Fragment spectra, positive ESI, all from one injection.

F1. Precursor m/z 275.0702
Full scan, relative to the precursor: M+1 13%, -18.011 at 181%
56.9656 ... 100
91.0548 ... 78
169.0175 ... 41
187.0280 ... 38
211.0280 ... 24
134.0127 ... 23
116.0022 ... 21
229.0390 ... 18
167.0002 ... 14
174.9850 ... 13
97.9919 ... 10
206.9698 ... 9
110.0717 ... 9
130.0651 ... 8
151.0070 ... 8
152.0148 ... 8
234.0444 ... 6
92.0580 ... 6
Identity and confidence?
Small ions: 110.0717 C5H8N3+, 91.0548 C7H7+. RT = 341 s Energy setting: 55.

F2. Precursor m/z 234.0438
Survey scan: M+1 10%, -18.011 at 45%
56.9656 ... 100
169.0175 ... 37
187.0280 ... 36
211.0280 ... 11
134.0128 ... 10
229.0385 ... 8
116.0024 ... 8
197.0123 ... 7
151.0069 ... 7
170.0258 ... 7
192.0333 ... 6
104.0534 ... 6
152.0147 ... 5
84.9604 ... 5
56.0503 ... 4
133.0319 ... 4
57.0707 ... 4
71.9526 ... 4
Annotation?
Likely calcium adduct ion: CaC10H12NO3+. Confidence 0.70. RT = 341 s Energy setting: 55.

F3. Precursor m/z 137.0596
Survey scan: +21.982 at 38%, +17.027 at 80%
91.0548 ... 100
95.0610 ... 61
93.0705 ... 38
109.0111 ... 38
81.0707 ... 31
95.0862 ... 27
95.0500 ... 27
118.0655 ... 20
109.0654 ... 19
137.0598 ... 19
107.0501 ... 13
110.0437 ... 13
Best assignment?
Likely formula C8H8O2 ([M+H]+, ion C8H9O2+). Likely class: Benzene and substituted derivatives. Confidence 0.90. RT = 341 s Energy setting: 55.
Fragment ions: 137.0598 C8H9O2+ (precursor) | 109.0654 C7H9O+ (loss of CO) | 107.0501 C7H7O+ (loss of CH2O) | 95.0500 C6H7O+ (loss of C2H2O) | 93.0705 C7H9+ (loss of CO2) | 91.0548 C7H7+ (loss of CH2O2) | 81.0707 C6H9+ (loss of C2O2)
Chance of each structure for C8H8O2 [M+H]+: Methyl benzoate, COC(=O)c1ccccc1: 29% | none of these: 71%

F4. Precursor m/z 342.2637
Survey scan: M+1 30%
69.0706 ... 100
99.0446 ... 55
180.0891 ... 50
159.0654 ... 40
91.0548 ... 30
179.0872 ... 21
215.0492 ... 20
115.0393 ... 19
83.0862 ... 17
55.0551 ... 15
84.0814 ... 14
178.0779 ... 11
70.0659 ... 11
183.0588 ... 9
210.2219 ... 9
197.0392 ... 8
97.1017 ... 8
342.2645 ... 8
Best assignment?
Ion formula probably C19H36NO4+. Confidence 0.64. RT = 341 s Energy setting: 55.
Fragment ions: 342.2645 C19H36NO4+ (precursor) | 210.2219 C14H28N+ | 159.0654 C7H11O4+ | 115.0393 C5H7O3+ | 99.0446 C5H7O2+ | 97.1017 C7H13+ | 91.0548 C7H7+ | 84.0814 C5H10N+ | 83.0862 C6H11+ | 70.0659 C4H8N+ | 69.0706 C5H9+ | 55.0551 C4H7+

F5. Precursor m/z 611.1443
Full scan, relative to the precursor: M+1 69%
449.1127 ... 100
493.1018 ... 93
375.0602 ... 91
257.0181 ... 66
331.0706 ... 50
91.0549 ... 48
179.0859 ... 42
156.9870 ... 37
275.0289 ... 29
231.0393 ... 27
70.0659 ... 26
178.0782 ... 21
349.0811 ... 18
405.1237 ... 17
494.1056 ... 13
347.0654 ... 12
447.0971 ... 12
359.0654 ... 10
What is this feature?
Small ions: 91.0549 C7H7+, 70.0659 C4H8N+. RT = 342 s Energy setting: 55.

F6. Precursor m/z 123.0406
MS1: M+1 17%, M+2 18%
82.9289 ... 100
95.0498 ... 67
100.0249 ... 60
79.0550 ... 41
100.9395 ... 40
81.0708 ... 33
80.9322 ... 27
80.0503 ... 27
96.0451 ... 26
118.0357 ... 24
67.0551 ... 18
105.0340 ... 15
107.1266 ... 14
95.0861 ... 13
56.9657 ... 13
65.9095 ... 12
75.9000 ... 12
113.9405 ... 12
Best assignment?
No confident match or formula. RT = 342 s Energy setting: 55.

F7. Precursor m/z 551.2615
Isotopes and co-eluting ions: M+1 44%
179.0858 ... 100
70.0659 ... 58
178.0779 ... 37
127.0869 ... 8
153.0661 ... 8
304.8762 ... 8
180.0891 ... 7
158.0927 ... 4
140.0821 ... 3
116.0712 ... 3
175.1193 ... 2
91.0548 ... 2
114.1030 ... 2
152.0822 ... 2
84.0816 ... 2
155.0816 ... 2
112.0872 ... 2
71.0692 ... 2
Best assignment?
Ion formula probably C28H35N6O6+. Confidence 0.51. RT = 342 s Energy setting: 55.
Fragment ions: 179.0858 C14H11+ | 178.0779 C14H10+• | 153.0661 C7H9N2O2+ | 127.0869 C6H11N2O+ | 70.0659 C4H8N+

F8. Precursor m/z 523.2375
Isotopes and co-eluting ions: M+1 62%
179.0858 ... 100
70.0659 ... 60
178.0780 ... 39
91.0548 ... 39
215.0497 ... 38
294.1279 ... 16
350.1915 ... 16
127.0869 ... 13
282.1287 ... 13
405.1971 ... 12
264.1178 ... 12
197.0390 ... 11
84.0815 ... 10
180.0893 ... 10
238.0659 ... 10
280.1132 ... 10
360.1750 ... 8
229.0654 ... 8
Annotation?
Small ions: 127.0869 C6H11N2O+, 91.0548 C7H7+, 84.0815 C5H10N+, 70.0659 C4H8N+. Ranked ion formulas (unconfirmed): C28H35N4O4S+ 0.14. RT = 340 s Energy setting: 55.

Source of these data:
Sample origin: Bacteroides thetaiotaomicron
Acquired on: Thermo Q-Exactive HF
Material: microbial cells
Treatment: 13C-labelled inulin tracer
Time: 24 h
Strain: ATCC 29148
Method: Fmoc-derivatization-LC-HRMS
Title: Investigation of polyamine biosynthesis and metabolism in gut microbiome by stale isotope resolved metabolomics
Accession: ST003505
